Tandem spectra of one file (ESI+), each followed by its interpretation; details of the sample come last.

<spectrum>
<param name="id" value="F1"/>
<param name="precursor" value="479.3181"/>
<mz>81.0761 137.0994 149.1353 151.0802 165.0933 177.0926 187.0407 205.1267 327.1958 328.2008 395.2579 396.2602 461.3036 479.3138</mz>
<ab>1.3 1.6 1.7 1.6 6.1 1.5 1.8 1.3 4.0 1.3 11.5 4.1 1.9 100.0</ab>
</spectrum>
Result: Ion C29H44NaO4+, likely [M+Na]+ of C29H44O4; structure open. Estimated probability 0.75. It comes off at 460 s.
Ranked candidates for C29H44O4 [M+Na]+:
- CC(C)=CC(O)C(O)C(C)=CCCC(C)=CCCC1(C)CCc2c(C)c(O)c(C)c(C)c2O1 (in silico) 8%
- CC(=CCCC(C)=CCCC1(C)CCc2c(C)c(O)c(C)c(C)c2O1)CCC=C(CO)CO 4%
- not listed 88%
Peak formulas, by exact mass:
- m/z 165.0933 C10H13O2+
- m/z 177.0926 C11H13O2+
- m/z 187.0407 C11H7O3+
- m/z 461.3036 C29H42NaO3+ loss of H2O
- m/z 479.3138 C29H44NaO4+ (precursor)

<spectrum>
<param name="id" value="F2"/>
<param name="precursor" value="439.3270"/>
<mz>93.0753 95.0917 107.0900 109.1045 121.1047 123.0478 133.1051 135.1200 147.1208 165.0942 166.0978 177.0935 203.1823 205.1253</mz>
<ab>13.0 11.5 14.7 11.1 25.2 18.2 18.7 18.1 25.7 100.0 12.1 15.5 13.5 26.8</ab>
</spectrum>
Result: Tentative formulas, best first: C26H47O3S+ (67% of fragment height). If C26H47O3S+: peaks explained: 177.0935 C11H13O2+, 165.0942 C7H17O2S+, 147.1208 C8H19S+, 133.1051 C7H17S+, 123.0478 C4H11O2S+. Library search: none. It comes off at 461 s.

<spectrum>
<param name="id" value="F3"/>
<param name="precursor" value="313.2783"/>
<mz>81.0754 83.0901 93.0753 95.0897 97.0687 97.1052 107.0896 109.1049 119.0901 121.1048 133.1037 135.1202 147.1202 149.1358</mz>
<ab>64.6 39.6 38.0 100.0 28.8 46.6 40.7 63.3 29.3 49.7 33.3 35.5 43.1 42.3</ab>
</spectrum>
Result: Tentative composition C19H37O3+. This scan alone may not settle the call. Much of the strong signal is not assigned to this ion. It comes off at 464 s.

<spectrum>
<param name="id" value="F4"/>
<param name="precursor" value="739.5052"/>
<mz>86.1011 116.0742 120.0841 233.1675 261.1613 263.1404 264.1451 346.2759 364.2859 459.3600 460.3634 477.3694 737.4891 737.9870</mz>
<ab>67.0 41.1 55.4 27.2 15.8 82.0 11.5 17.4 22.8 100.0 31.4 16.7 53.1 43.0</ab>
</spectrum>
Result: Tentative composition C42H67N4O7+. This scan alone may not settle the call. It comes off at 475 s.

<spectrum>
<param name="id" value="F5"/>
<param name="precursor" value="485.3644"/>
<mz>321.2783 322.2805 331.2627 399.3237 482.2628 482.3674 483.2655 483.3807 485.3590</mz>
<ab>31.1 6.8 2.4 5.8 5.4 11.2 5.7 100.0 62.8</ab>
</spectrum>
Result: Tentative composition C29H50NaO4+. Another ion of the same compound would help confirm this. It comes off at 490 s.

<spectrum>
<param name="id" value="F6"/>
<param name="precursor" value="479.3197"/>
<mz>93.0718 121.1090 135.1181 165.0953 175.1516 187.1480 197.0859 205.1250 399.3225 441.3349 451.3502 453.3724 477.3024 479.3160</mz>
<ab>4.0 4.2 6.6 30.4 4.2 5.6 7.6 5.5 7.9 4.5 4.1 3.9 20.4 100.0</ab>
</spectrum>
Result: Formula: undetermined. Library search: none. It comes off at 491 s.

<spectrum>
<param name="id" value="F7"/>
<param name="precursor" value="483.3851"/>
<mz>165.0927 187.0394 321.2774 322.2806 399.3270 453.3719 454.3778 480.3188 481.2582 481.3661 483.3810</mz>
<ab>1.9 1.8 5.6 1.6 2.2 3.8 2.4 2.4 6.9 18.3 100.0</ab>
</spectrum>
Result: Tentative composition C30H52NaO3+. This scan alone may not settle the call. It comes off at 492 s.

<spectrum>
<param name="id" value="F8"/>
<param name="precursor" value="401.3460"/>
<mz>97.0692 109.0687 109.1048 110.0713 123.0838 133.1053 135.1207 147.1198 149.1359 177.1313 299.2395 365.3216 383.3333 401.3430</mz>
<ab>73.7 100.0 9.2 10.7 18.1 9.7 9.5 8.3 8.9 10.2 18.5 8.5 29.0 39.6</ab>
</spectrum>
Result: Ion C27H45O2+, likely [M+H]+ of C27H44O2; structure open. Much of the strong signal is not assigned to this ion. It comes off at 494 s.

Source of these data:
Sample origin: Mus musculus
Instrument: impact
This injection: latitude and longitude as deposited: 32.84 N, 117.26 W; infection phase: pre; health: Chagas disease (infected); treatment: Trypanosoma cruzi infection (CL+Luc); extract: 50% methanol; method: LC-MS C18 positive ESI, maXis Impact; time: day 0 post-infection; material: feces
Repository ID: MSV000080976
